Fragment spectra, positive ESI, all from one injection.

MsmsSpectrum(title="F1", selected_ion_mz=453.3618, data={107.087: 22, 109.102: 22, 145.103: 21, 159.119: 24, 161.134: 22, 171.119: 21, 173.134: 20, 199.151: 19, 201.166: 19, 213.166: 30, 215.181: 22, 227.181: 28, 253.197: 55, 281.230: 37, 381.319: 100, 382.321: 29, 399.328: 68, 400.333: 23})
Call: Mass differences fit 3 H2O to 399.328. By mass alone: 109.102 C8H13+, 107.087 C8H11+. No formula scored well. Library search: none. tR 5.7 min.

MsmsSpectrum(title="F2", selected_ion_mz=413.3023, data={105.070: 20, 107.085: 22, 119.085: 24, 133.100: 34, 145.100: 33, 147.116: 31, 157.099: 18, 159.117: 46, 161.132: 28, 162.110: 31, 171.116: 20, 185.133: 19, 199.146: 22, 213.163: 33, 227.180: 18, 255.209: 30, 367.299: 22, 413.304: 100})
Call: Likely formula C27H44O5 ([M+H-2H2O]+, ion C27H41O3+). Likely class: Steroids and steroid derivatives. tR 6.0 min.
Fragment ions: 105.070: C8H9+; 107.085: C8H11+; 119.085: C9H11+; 133.100: C10H13+; 145.100: C11H13+; 147.116: C11H15+; 159.117: C12H15+; 161.132: C12H17+; 171.116: C13H15+; 185.133: C14H17+; 213.163: C16H21+; 227.180: C17H23+; 255.209: C19H27+; 367.299: C26H39O+ (loss of CH2O2); 413.304: C27H41O3+ (precursor)

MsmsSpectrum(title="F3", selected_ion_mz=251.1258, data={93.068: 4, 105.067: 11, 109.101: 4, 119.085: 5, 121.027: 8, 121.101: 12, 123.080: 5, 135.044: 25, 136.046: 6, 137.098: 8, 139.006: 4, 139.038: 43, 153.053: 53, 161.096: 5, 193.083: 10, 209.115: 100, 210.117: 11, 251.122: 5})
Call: Ion formula C14H19O4+; adduct and structure open. May be an in-source fragment. tR 5.9 min.

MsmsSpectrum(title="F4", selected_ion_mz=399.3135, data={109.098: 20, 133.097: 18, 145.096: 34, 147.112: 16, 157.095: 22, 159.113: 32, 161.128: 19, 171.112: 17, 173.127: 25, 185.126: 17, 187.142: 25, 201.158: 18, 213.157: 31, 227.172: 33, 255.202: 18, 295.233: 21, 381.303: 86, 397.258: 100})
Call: Mass differences fit H2O to 381.303. By mass alone: 145.096 C6H13N2O2+. No formula scored well. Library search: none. tR 5.8 min.

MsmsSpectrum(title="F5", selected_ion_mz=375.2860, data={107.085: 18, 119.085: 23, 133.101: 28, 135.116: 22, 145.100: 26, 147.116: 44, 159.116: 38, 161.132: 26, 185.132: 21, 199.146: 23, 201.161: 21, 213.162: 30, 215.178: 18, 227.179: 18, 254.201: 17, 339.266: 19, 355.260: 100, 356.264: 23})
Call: Ion formula C24H39O3+; adduct and structure open. Likely class: Steroids and steroid derivatives. tR 5.7 min.
Fragment ions: 107.085: C8H11+; 119.085: C9H11+; 133.101: C10H13+; 135.116: C10H15+; 145.100: C11H13+; 147.116: C11H15+; 159.116: C12H15+; 161.132: C12H17+; 185.132: C14H17+; 199.146: C15H19+; 213.162: C16H21+; 215.178: C16H23+; 227.179: C17H23+; 339.266: C24H35O+ (loss of 2 H2O)

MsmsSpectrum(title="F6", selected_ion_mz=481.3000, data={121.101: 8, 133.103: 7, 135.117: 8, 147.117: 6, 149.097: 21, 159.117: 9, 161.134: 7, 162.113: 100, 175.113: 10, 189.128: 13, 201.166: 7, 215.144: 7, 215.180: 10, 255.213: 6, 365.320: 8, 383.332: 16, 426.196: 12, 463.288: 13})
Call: Tentative composition C27H45O5S+. This spectrum alone may not be enough to confirm it. Much of the strong signal is not assigned to this ion. tR 5.9 min.

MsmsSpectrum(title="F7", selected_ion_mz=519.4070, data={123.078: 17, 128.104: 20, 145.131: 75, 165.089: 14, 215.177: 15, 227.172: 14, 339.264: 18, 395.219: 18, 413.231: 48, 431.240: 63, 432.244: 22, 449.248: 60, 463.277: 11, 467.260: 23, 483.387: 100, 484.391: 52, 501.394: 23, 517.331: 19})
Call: Mass differences fit H2O to 501.394, 2 H2O to 483.387. No formula scored well. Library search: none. tR 6.1 min.

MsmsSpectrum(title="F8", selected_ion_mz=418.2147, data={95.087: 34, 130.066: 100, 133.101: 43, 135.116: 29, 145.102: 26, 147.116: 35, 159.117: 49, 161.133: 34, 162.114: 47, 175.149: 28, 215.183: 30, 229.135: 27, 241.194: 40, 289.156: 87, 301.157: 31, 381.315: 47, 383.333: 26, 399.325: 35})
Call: Likely formula C25H27N3O3 ([M+H]+, ion C25H28N3O3+). This scan alone may not settle the call. tR 6.0 min.
Fragment ions: 130.066: C9H8N+; 133.101: C10H13+; 135.116: C10H15+; 145.102: C11H13+; 147.116: C11H15+; 159.117: C12H15+; 161.133: C12H17+; 175.149: C13H19+; 229.135: C14H17N2O+; 289.156: C16H21N2O3+

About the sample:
Species: Homo sapiens
Instrument: maXis
Preparation in this study: Dry fecal swabs extracted with 90% ethanol, resuspended in 50% methanol; internal standards sulfonamides; C18 reverse-phase UHPLC, Bruker maXis Impact HD, positive ESI.
Study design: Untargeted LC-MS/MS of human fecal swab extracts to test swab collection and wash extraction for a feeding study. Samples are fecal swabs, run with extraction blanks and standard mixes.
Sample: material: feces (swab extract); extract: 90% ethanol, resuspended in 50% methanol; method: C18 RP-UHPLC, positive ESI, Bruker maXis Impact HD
Title: feeding study
Repository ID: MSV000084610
